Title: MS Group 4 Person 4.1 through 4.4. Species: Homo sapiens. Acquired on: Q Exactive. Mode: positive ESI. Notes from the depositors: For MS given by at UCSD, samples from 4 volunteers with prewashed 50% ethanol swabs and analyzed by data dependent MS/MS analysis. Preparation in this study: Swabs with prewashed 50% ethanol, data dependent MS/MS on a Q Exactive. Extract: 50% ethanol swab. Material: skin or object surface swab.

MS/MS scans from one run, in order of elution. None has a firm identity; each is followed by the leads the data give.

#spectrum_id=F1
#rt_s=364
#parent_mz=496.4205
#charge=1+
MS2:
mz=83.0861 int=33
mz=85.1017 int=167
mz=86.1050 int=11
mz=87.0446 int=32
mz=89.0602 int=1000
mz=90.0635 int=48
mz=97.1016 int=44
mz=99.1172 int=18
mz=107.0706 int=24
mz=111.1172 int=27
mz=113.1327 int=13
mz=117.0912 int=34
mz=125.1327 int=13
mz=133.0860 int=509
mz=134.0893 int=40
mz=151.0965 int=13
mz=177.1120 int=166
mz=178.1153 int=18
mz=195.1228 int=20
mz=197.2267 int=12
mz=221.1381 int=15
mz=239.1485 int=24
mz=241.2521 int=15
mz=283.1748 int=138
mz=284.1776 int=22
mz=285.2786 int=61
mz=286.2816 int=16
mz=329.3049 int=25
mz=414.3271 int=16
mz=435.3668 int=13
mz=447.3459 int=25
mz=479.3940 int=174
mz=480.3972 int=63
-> Tentatively 3,6,9,12,15,18-Hexaoxadotriacontan-1-ol, CCCCCCCCCCCCCCOCCOCCOCCOCCOCCOCCO or a related isomer (C26H54O7, [M+NH4]+).
Peak formulas, by exact mass: 85.1017 C6H13+; 97.1016 C7H13+; 283.1748 C12H27O7+; 479.3940 C26H55O7+ (loss of NH3)
Chance of each structure for C26H54O7 [M+NH4]+: 3,6,9,12,15,18-Hexaoxadotriacontan-1-ol, CCCCCCCCCCCCCCOCCOCCOCCOCCOCCOCCO: 0.59; none of these: 0.41

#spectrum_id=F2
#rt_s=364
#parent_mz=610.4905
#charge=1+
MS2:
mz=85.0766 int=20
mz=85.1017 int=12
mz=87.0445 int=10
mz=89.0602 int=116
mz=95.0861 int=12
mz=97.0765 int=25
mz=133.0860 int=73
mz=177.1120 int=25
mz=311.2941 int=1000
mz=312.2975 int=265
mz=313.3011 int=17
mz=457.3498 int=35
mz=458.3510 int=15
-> Tentatively CCCCCCCCCCCCCCCCCC(=O)OCCOCCOCCOCCOCCOCCOCCO or a related isomer (C32H64O9, [M+NH4]+). Likely class: Fatty Acyls.
Peak formulas, by exact mass: 311.2941 C20H39O2+
Chance of each structure for C32H64O9 [M+NH4]+: CCCCCCCCCCCCCCCCCC(=O)OCCOCCOCCOCCOCCOCCOCCO: 0.57; none of these: 0.43

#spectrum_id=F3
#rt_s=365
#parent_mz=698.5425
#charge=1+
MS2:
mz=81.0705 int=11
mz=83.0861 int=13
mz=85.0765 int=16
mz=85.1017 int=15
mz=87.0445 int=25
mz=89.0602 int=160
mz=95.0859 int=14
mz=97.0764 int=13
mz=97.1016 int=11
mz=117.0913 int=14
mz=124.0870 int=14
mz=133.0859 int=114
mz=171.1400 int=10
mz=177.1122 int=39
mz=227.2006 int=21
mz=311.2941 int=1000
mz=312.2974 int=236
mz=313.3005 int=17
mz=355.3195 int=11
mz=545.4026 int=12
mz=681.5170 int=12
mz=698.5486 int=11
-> Likely CCCCCCCCCCCCCCCCCC(=O)OCCOCCOCCOCCOCCOCCOCCOCCOCCO or a close isomer (C36H72O11, [M+NH4]+). Likely class: Fatty Acyls.
Peak formulas, by exact mass: 89.0602 C4H9O2+; 311.2941 C20H39O2+; 698.5486 C36H76NO11+ (precursor)
Chance of each structure for C36H72O11 [M+NH4]+: CCCCCCCCCCCCCCCCCC(=O)OCCOCCOCCOCCOCCOCCOCCOCCOCCO: 0.73; none of these: 0.27

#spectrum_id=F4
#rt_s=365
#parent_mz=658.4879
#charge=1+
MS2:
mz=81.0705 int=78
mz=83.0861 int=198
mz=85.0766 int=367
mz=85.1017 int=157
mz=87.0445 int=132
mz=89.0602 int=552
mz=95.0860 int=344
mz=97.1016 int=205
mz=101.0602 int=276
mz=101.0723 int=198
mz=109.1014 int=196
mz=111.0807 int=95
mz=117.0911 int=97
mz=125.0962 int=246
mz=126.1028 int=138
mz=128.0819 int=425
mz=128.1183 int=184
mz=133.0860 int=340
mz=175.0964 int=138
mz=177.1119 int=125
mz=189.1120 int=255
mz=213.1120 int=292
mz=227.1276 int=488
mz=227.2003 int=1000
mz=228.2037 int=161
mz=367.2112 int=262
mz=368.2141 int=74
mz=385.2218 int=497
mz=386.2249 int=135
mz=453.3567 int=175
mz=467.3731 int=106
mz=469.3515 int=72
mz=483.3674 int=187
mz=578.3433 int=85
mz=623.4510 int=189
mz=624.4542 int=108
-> Best ion formula, uncertain: C36H68NO9+.
Peak formulas, by exact mass: 81.0705 C6H9+; 83.0861 C6H11+; 85.1017 C6H13+; 87.0445 C4H7O2+; 95.0860 C7H11+; 97.1016 C7H13+; 101.0602 C5H9O2+; 109.1014 C8H13+; 111.0807 C7H11O+; 117.0911 C6H13O2+; 125.0962 C8H13O+; 175.0964 C8H15O4+; 189.1120 C9H17O4+; 213.1120 C11H17O4+; 227.1276 C12H19O4+; 227.2003 C14H27O2+; 385.2218 C20H33O7+; 453.3567 C27H49O5+; 467.3731 C28H51O5+ (loss of C8H17NO4); 469.3515 C27H49O6+ (loss of C9H19NO3); 483.3674 C28H51O6+ (loss of C8H17NO3); 623.4510 C36H63O8+ (loss of H2O + NH3)

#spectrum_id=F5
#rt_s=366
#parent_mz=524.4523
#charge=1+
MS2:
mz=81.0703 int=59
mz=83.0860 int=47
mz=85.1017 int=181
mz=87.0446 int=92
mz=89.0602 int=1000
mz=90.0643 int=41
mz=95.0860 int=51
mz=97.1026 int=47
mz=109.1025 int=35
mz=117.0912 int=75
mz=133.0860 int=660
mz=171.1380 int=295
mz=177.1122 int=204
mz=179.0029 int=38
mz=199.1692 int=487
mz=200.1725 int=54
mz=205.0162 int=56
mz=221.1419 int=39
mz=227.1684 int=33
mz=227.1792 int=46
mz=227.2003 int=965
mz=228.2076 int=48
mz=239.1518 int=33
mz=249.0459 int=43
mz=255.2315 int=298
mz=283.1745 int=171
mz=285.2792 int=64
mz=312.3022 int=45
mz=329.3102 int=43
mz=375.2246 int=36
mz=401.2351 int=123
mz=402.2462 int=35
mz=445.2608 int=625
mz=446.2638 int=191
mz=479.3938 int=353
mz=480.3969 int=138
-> Tentatively CCCCCCCCCCCCCCCCOCCOCCOCCOCCOCCOCCO or a related isomer (C28H58O7, [M+NH4]+).
Peak formulas, by exact mass: 81.0703 C6H9+; 83.0860 C6H11+; 85.1017 C6H13+; 87.0446 C4H7O2+; 95.0860 C7H11+; 117.0912 C6H13O2+; 171.1380 C10H19O2+; 199.1692 C12H23O2+; 227.1792 C17H23+; 227.2003 C14H27O2+; 255.2315 C16H31O2+; 283.1745 C12H27O7+; 285.2792 C18H37O2+; 479.3938 C26H55O7+ (loss of C2H7N)
Chance of each structure for C28H58O7 [M+NH4]+: CCCCCCCCCCCCCCCCOCCOCCOCCOCCOCCOCCO: 0.44; none of these: 0.56

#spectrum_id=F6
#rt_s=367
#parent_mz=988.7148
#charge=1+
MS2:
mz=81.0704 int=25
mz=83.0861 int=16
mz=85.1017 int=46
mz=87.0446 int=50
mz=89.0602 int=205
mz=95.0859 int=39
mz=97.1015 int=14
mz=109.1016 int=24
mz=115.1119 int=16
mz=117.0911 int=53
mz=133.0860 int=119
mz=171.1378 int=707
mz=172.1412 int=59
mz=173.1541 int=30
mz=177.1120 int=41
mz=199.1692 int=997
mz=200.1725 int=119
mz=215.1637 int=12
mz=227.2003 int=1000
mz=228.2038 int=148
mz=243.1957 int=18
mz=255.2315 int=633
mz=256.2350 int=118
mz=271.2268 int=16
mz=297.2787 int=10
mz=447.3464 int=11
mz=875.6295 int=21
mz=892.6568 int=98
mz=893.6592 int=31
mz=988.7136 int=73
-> Likely formula C50H98O17 ([M+NH4]+, ion C50H102NO17+).
Peak formulas, by exact mass: 85.1017 C6H13+; 87.0446 C4H7O2+; 89.0602 C4H9O2+; 117.0911 C6H13O2+; 171.1378 C10H19O2+; 199.1692 C12H23O2+; 227.2003 C14H27O2+; 255.2315 C16H31O2+; 988.7136 C50H102NO17+ (precursor)
Chance of each structure for C50H98O17 [M+NH4]+: CCCCCCCCCCCC(=O)OCCOCCOCCOCCOCCOCCOCCOCCOCCOCCOCCOCCOCCOCCOC(=O)CCCCCCCCC (in silico): 0.16; none of these: 0.84

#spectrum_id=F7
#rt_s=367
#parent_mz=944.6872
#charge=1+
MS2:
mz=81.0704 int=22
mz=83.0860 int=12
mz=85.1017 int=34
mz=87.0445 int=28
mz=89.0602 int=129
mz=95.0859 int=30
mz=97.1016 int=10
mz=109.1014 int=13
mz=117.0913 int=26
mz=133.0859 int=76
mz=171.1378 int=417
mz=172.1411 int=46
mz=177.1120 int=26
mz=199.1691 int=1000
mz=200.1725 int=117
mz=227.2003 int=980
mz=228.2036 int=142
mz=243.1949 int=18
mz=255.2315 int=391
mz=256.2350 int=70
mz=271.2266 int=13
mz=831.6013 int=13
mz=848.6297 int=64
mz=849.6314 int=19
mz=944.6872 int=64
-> Likely formula C48H94O16 ([M+NH4]+, ion C48H98NO16+). Likely class: Glycerolipids.
Peak formulas, by exact mass: 89.0602 C4H9O2+; 171.1378 C10H19O2+; 199.1691 C12H23O2+; 227.2003 C14H27O2+; 255.2315 C16H31O2+; 944.6872 C48H98NO16+ (precursor)
Chance of each structure for C48H94O16 [M+NH4]+: CCCCCCCCCCCCCC(=O)OCCOCCOCCOCCOCCOCCOCCOCCOCCOCCOCCOCCOCCOC(=O)CCCCCCC (in silico): 0.11; CCCCCCCCCCCC(=O)OCCOCCOCCOCCOCCOCCOCCOCCOCCOCCOCCOCCOCCOC(=O)CCCCCCCCC (in silico): 0.10; none of these: 0.79

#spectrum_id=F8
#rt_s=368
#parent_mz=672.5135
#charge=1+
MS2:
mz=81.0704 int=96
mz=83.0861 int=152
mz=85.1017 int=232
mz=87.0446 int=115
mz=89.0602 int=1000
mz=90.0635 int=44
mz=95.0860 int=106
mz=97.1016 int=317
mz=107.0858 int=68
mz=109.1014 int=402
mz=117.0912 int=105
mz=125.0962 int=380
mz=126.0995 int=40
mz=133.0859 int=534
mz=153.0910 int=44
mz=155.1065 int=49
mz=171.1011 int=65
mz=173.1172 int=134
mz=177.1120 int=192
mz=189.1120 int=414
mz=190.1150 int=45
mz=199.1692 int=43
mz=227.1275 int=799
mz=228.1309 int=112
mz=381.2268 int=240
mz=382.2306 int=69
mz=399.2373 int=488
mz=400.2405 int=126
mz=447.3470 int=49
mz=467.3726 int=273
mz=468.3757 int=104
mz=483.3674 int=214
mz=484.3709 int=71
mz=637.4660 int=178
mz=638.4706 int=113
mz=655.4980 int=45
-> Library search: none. No confident formula. By mass alone: 109.1014 C8H13+, 107.0858 C8H11+, 97.1016 C7H13+, 95.0860 C7H11+, 89.0602 C4H9O2+, 87.0446 C4H7O2+, 85.1017 C6H13+, 83.0861 C6H11+, 81.0704 C6H9+.

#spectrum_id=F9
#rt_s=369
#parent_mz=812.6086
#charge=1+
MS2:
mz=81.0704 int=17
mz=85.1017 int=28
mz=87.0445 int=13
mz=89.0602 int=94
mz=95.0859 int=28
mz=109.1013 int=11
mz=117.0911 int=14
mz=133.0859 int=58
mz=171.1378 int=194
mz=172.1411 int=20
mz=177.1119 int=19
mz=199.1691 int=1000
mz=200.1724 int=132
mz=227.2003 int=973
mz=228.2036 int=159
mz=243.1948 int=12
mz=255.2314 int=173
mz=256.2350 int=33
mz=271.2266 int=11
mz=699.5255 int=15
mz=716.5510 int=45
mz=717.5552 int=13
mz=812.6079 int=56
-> Likely CCCCCCCCCCCC(=O)OCCOCCOCCOCCOCCOCCOCCOCCOCCOCCOC(=O)CCCCCCCCC or a close isomer (C42H82O13, [M+NH4]+). Likely class: Glycerolipids.
Peak formulas, by exact mass: 89.0602 C4H9O2+; 171.1378 C10H19O2+; 199.1691 C12H23O2+; 227.2003 C14H27O2+; 255.2314 C16H31O2+; 812.6079 C42H86NO13+ (precursor)
Chance of each structure for C42H82O13 [M+NH4]+: CCCCCCCCCCCC(=O)OCCOCCOCCOCCOCCOCCOCCOCCOCCOCCOC(=O)CCCCCCCCC: 0.75; none of these: 0.25

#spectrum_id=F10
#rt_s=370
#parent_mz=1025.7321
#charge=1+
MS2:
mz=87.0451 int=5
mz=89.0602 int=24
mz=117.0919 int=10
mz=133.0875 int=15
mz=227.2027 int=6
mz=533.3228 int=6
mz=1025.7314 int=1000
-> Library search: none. No confident formula. By mass alone: 117.0919 C6H13O2+, 89.0602 C4H9O2+, 87.0451 C4H7O2+.

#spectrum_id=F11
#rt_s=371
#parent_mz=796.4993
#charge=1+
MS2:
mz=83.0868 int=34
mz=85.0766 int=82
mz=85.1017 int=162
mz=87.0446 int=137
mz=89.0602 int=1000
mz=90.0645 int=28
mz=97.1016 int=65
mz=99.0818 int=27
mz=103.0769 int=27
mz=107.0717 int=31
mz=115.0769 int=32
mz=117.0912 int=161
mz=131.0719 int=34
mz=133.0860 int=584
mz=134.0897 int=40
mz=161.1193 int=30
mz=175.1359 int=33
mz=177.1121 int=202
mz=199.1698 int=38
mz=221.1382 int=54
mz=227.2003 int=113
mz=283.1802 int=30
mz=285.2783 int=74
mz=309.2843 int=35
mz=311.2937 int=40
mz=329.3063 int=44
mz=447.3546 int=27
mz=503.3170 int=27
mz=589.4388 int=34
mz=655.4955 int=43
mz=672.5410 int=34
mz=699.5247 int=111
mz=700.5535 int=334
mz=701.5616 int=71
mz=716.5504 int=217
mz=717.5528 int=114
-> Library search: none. No confident formula. By mass alone: 97.1016 C7H13+, 89.0602 C4H9O2+, 87.0446 C4H7O2+, 85.1017 C6H13+, 85.0766 C4H9N2+.

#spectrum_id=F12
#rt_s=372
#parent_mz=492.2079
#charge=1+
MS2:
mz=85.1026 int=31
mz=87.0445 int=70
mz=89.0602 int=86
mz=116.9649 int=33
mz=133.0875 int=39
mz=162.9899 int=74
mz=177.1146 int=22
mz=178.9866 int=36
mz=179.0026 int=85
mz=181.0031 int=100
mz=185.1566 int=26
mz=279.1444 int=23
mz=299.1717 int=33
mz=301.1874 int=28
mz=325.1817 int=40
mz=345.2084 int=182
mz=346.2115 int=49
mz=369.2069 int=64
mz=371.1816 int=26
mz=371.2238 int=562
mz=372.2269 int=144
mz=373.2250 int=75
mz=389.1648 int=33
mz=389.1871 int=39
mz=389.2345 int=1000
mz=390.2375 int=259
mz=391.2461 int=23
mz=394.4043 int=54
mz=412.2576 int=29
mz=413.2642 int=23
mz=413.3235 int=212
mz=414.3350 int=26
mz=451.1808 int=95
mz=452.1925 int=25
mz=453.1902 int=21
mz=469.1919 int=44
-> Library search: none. No confident formula. By mass alone: 89.0602 C4H9O2+, 87.0445 C4H7O2+.

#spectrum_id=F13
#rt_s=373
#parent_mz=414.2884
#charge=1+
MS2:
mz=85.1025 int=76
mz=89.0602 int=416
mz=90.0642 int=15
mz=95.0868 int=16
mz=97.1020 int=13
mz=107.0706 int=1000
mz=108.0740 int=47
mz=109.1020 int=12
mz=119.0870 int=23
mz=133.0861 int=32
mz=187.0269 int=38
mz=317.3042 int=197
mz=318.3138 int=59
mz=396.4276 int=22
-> Tentatively 2-(2-pentadecoxyethoxy)ethyl hydrogen sulfate, CCCCCCCCCCCCCCCOCCOCCOS(=O)(=O)O or a related isomer (C19H40O6S, [M+NH4]+). Likely class: Organic sulfuric acids and derivatives.
Peak formulas, by exact mass: 89.0602 C4H9O2+; 107.0706 C4H11O3+; 317.3042 C19H41O3+ (loss of H3NO3S)
Chance of each structure for C19H40O6S [M+NH4]+: 2-(2-pentadecoxyethoxy)ethyl hydrogen sulfate, CCCCCCCCCCCCCCCOCCOCCOS(=O)(=O)O: 0.68; none of these: 0.32

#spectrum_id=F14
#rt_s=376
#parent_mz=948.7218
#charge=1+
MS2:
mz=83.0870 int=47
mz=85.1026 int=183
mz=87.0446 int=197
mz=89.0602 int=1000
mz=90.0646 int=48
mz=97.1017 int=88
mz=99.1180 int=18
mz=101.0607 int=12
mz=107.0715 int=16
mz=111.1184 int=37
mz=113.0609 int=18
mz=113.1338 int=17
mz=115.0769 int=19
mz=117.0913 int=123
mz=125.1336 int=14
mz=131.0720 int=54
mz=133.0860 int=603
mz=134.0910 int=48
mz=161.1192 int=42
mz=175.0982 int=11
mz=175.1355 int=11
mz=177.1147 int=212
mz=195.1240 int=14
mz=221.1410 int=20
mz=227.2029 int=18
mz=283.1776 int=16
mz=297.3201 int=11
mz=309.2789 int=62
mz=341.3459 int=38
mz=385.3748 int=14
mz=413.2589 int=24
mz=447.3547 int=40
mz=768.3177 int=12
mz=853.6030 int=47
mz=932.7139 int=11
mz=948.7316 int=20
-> Best ion formula, uncertain: C48H102NO16+.
Peak formulas, by exact mass: 87.0446 C4H7O2+; 89.0602 C4H9O2+; 97.1017 C7H13+; 117.0913 C6H13O2+; 309.2789 C20H37O2+; 948.7316 C48H102NO16+ (precursor)

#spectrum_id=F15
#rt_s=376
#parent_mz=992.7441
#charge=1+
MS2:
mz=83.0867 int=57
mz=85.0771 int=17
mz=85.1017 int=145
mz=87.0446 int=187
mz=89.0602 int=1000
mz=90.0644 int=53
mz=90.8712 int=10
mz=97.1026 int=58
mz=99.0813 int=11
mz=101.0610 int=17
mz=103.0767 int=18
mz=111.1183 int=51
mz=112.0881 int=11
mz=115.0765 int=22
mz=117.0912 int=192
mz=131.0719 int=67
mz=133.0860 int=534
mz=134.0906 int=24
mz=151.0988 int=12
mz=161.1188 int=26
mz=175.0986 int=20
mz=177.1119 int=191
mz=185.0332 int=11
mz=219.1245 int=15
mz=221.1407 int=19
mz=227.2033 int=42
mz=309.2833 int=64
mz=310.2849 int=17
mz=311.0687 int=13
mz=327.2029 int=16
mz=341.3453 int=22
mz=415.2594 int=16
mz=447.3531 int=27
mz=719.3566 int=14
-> Tentatively CCCCCCCCCCCCCCCCCCOCCOCCOCCOCCOCCOCCOCCOCCOCCOCCOCCOCCOCCOCCOCCOCCO or a related isomer (C50H102O17, [M+NH4]+).
Peak formulas, by exact mass: 83.0867 C6H11+; 85.1017 C6H13+; 87.0446 C4H7O2+; 89.0602 C4H9O2+; 117.0912 C6H13O2+
Chance of each structure for C50H102O17 [M+NH4]+: CCCCCCCCCCCCCCCCCCOCCOCCOCCOCCOCCOCCOCCOCCOCCOCCOCCOCCOCCOCCOCCOCCO: 0.52; CC(C)CCCCCCCCCCCCCCCOCCOCCOCCOCCOCCOCCOCCOCCOCCOCCOCCOCCOCCOCCOCCOCCO: 0.04; none of these: 0.44
